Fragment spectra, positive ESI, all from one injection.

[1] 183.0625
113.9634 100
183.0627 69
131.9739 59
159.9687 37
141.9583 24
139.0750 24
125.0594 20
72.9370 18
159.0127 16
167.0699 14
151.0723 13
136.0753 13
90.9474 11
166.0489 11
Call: Likely formula C7H12O4 ([M+Na]+, ion C7H12NaO4+). Some main peaks are unassigned, so the spectrum may be mixed. tR 0.4 min.

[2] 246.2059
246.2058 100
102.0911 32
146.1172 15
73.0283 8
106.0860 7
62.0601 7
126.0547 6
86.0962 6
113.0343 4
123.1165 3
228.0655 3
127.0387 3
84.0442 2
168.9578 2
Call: Tentative composition C13H28NO3+. Estimated probability 0.81. tR 0.4 min.
Assigned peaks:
  62.0601 C2H8NO+
  73.0283 C3H5O2+
  84.0442 C4H6NO+
  86.0962 C5H12N+
  102.0911 C5H12NO+
  106.0860 C4H12NO2+
  123.1165 C9H15+
  146.1172 C7H16NO2+
  246.2058 precursor
Chance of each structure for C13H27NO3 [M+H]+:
  CC1(C)CC(O)CC(C)(C)N1CCOCCO (in silico) (0.07)
  CC(C)(O)CON1C(C)(C)CC(O)CC1(C)C (0.04)
  something else (0.89)

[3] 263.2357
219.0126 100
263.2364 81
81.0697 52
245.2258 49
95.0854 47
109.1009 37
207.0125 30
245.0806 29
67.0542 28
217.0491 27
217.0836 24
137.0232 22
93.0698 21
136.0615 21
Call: The ion is C18H31O+. Estimated probability 0.99. tR 0.4 min.
Assigned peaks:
  67.0542 C5H7+
  81.0697 C6H9+
  93.0698 C7H9+
  95.0854 C7H11+
  109.1009 C8H13+
  245.2258 C18H29+ (loss of H2O)
  263.2364 precursor

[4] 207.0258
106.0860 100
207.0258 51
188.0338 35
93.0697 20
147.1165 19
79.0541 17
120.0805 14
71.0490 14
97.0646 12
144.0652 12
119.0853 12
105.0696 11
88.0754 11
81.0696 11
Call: Small ions: 79.0541 C6H7+, 71.0490 C4H7O+. tR 0.4 min.

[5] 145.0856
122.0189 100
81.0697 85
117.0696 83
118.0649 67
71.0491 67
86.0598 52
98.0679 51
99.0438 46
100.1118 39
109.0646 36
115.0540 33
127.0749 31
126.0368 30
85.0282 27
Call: Likely formula C7H12O3 ([M+H]+, ion C7H13O3+). tR 0.4 min.

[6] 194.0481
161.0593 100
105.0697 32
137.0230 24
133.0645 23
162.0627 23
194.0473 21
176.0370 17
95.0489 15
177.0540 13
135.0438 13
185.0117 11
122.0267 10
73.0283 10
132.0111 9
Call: Losses from the precursor: H2O to 176.0370. Small ions: 105.0697 C8H9+, 73.0283 C3H5O2+. tR 0.4 min.

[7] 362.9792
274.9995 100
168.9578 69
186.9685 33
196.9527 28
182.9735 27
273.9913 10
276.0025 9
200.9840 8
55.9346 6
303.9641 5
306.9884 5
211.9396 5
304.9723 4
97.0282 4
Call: Likely inorganic or metal-containing ion. Estimated probability 0.80. tR 0.4 min.

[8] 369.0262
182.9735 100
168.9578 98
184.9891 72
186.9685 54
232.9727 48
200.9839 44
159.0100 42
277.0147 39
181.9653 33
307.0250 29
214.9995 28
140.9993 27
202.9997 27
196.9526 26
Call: Likely iron adduct ion: FeC15H16NO5Na+. Estimated probability 0.88. tR 0.4 min.

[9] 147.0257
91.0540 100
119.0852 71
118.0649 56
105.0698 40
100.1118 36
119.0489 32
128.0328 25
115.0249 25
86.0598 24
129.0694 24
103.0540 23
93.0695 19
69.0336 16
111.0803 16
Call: No annotation. tR 0.4 min.

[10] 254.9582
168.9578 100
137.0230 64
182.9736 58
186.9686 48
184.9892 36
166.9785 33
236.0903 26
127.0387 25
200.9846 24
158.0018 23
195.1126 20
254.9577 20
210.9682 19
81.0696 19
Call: Likely iron adduct ion: FeC8H7O6+. Estimated probability 0.81. tR 0.4 min.

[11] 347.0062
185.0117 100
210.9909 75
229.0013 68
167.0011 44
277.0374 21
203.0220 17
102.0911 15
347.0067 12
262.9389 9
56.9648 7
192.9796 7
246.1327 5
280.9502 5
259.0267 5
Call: Candidate ion formulas, none certain: C10H13ClN2NaO6S+ 0.20. Small ions: 102.0911 C5H12NO+. tR 0.4 min.

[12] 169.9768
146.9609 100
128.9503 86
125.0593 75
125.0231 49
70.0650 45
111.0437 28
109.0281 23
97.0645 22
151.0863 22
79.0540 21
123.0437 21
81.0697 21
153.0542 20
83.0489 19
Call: Likely iron adduct ion: FeC4H6N2O2+. A better scan would help confirm this. Estimated probability 0.93. tR 0.4 min.

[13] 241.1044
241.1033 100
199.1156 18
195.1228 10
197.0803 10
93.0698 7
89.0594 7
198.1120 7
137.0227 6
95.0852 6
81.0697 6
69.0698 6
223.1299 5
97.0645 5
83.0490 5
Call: Small ions: 97.0645 C6H9O+, 95.0852 C7H11+, 89.0594 C4H9O2+, 83.0490 C5H7O+, 81.0697 C6H9+, 69.0698 C5H9+. Commonly read as 89.0594 (polyethylene glycol unit), though other structures fit. tR 0.4 min.

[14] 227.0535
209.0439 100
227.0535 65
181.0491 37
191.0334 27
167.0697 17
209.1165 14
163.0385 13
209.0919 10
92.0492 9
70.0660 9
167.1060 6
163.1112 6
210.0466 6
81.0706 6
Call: Likely formula C10H10O6 ([M+H]+, ion C10H11O6+). Estimated probability 0.76. tR 0.5 min.
Assigned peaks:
  163.0385 C9H7O3+ (loss of CH2O2 + H2O)
  181.0491 C9H9O4+ (loss of CH2O2)
  191.0334 C10H7O4+ (loss of 2 H2O)
  209.0439 C10H9O5+ (loss of H2O)
  227.0535 precursor

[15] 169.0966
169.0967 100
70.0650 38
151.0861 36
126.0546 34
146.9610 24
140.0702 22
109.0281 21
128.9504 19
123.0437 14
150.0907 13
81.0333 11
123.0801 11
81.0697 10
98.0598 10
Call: [M+H]+ of C8H12N2O2; best candidate, uncertain: Cyclo(-Ala-Pro), CC1N=C(O)C2CCCN2C1=O. Estimated probability 0.61. tR 0.5 min.
Assigned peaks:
  70.0650 C4H8N+ (loss of C4H5NO2)
  81.0333 C5H5O+ (loss of C3H8N2O)
  81.0697 C6H9+ (loss of C2H4N2O2)
  98.0598 C5H8NO+ (loss of C3H5NO)
  109.0281 C6H5O2+ (loss of C2H8N2)
  123.0437 C7H7O2+ (loss of CH6N2)
  126.0546 C6H8NO2+ (loss of C2H5N)
  140.0702 C7H10NO2+ (loss of CH3N)
  151.0861 C8H11N2O+ (loss of H2O)
  169.0967 precursor
Chance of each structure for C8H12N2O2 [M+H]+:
  Cyclo(-Ala-Pro), CC1N=C(O)C2CCCN2C1=O (0.61)
  something else (0.39)

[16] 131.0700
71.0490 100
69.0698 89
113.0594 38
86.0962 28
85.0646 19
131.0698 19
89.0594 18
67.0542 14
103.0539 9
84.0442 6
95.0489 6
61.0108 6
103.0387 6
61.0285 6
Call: Losses from the precursor: H2O to 113.0594, C2H2O to 89.0594, CH2O2 to 85.0646, C2H4O2 to 71.0490. Small ions: 113.0594 C6H9O2+, 103.0387 C4H7O3+, 89.0594 C4H9O2+, 85.0646 C5H9O+, 84.0442 C4H6NO+, 71.0490 C4H7O+, 69.0698 C5H9+, 67.0542 C5H7+, 61.0285 C2H5O2+. Commonly read as 89.0594 (polyethylene glycol unit), though other structures fit. tR 0.5 min.

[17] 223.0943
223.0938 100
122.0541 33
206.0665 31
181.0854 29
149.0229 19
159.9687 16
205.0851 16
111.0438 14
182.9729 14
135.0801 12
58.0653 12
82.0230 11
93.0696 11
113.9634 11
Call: Tentative composition C10H16NaO4+. A better scan would help confirm this. tR 0.5 min.

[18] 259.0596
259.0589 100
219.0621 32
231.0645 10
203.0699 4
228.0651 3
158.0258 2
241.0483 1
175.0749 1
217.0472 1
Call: The ion is C14H11O5+. A better scan would help confirm this. tR 0.5 min.

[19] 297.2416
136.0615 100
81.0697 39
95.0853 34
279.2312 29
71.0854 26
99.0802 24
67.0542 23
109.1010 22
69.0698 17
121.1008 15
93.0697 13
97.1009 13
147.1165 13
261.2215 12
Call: The ion is C18H33O3+. Estimated probability 1.00. tR 0.5 min.
Assigned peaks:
  67.0542 C5H7+
  69.0698 C5H9+
  71.0854 C5H11+
  81.0697 C6H9+
  93.0697 C7H9+
  95.0853 C7H11+
  97.1009 C7H13+
  99.0802 C6H11O+
  109.1010 C8H13+
  121.1008 C9H13+
  147.1165 C11H15+
  261.2215 C18H29O+ (loss of 2 H2O)
  279.2312 C18H31O2+ (loss of H2O)

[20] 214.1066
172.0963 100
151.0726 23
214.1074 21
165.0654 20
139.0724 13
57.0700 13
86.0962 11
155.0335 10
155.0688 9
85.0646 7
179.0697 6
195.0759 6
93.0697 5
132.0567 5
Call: Likely formula C10H15NO4 ([M+H]+, ion C10H16NO4+). Estimated probability 0.83. tR 0.6 min.
Assigned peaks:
  57.0700 C4H9+
  85.0646 C5H9O+
  86.0962 C5H12N+
  93.0697 C7H9+
  155.0335 C7H7O4+ (loss of C3H9N)
  155.0688 C8H11O3+ (loss of C2H5NO)
  172.0963 C8H14NO3+ (loss of C2H2O)
  179.0697 C10H11O3+ (loss of H2O + NH3)
  214.1074 precursor

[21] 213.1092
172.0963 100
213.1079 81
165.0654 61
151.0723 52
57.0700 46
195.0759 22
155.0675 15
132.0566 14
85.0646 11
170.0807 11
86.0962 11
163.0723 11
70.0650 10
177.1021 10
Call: Small ions: 172.0963 C8H14NO3+, 170.0807 C8H12NO3+, 85.0646 C5H9O+, 70.0650 C4H8N+, 57.0700 C4H9+. tR 0.6 min.

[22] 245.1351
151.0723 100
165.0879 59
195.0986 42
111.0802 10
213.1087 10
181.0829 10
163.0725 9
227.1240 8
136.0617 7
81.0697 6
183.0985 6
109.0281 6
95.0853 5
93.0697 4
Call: Tentative composition C8H17N6O3+. A better scan would help confirm this. Estimated probability 0.68. tR 0.6 min.
Assigned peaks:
  136.0617 C5H6N5+
  163.0725 C6H7N6+ (loss of C2H10O3)
  165.0879 C6H9N6+ (loss of C2H8O3)
  181.0829 C6H9N6O+ (loss of C2H8O2)
  183.0985 C6H11N6O+ (loss of C2H6O2)
  195.0986 C7H11N6O+ (loss of CH6O2)
  213.1087 C7H13N6O2+ (loss of CH4O)
  227.1240 C8H15N6O2+ (loss of H2O)
Chance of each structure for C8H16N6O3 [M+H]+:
  COCNc1nc(NCO)nc(NCOC)n1 (0.25)
  COCN(COC)c1nc(N)nc(NCO)n1 (0.11)
  something else (0.64)

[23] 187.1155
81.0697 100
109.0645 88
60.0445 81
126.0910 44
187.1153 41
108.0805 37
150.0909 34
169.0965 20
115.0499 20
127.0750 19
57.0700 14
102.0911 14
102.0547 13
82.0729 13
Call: The ion is C9H16NO3+. What was isolated is the M+1 isotope of that ion. Estimated probability 0.92. tR 0.6 min.

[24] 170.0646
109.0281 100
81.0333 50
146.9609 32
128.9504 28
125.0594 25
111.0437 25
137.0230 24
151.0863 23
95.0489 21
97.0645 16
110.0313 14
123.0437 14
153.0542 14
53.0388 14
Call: Small ions: 97.0645 C6H9O+, 95.0489 C6H7O+, 81.0333 C5H5O+, 53.0388 C4H5+. tR 0.6 min.

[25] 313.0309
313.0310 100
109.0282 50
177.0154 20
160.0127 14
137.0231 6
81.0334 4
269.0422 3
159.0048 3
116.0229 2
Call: Likely formula C14H10O7 ([M+Na]+, ion C14H10NaO7+). Estimated probability 0.73. tR 0.6 min.
Assigned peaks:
  81.0334 C5H5O+
  109.0282 C6H5O2+
  137.0231 C7H5O3+
  159.0048 C7H4NaO3+
  160.0127 C7H5NaO3+•
  177.0154 C7H6NaO4+
  269.0422 C13H10NaO5+ (loss of CO2)
  313.0310 precursor

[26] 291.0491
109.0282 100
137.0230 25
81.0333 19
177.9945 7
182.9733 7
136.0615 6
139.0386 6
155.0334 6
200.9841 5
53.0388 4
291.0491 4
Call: Likely formula C14H10O7 ([M+H]+, ion C14H11O7+). Estimated probability 0.72. tR 0.6 min.
Assigned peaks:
  53.0388 C4H5+
  81.0333 C5H5O+
  109.0282 C6H5O2+
  137.0230 C7H5O3+
  139.0386 C7H7O3+
  155.0334 C7H7O4+
  291.0491 precursor

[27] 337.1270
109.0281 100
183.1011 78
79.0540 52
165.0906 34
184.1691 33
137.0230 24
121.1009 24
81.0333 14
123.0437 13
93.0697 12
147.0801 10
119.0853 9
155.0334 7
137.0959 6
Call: Tentative composition C17H21O7+. Estimated probability 0.56. tR 0.6 min.
Assigned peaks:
  79.0540 C6H7+
  81.0333 C5H5O+
  93.0697 C7H9+
  109.0281 C6H5O2+
  119.0853 C9H11+
  121.1009 C9H13+
  123.0437 C7H7O2+
  137.0230 C7H5O3+
  137.0959 C9H13O+
  147.0801 C10H11O+
  155.0334 C7H7O4+
  165.0906 C10H13O2+
  183.1011 C10H15O3+

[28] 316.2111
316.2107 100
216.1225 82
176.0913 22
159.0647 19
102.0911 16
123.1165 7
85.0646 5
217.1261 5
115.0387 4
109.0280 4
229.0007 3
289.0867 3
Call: [M+H]+ of C16H29NO5; best candidate, uncertain: COC(=O)CCC(=O)OCCN1C(C)(C)CC(O)CC1(C)C. Estimated probability 0.64. tR 0.7 min.
Assigned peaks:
  85.0646 C5H9O+
  102.0911 C5H12NO+
  109.0280 C6H5O2+
  115.0387 C5H7O3+
  123.1165 C9H15+
  159.0647 C7H11O4+
  176.0913 C7H14NO4+
  216.1225 C10H18NO4+
  316.2107 precursor
Chance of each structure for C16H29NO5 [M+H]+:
  COC(=O)CCC(=O)OCCN1C(C)(C)CC(O)CC1(C)C (0.64)
  C=C(CC(=O)OC)OOCCN1C(C)(C)CC(O)CC1(C)C (0.06)
  COC(=O)CCC(=O)OCCN1C(C)(C)CCC(O)C1(C)C (0.03)
  something else (0.27)

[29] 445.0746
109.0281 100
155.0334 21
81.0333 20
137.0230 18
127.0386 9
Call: Candidate ion formulas, none certain: C21H17O11+ 0.88. If C21H17O11+: fragment formulas: 155.0334 C7H7O4+, 137.0230 C7H5O3+, 127.0386 C6H7O3+, 109.0281 C6H5O2+, 81.0333 C5H5O+. tR 0.7 min.

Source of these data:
Organism: Alternaria
Instrument: Q Exactive
Study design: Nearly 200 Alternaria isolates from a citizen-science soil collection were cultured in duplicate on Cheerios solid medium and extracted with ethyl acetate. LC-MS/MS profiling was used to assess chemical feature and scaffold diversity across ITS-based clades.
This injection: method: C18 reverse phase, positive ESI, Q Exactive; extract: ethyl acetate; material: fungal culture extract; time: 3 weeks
Study: Chemical and Genetic Fungal Diversity
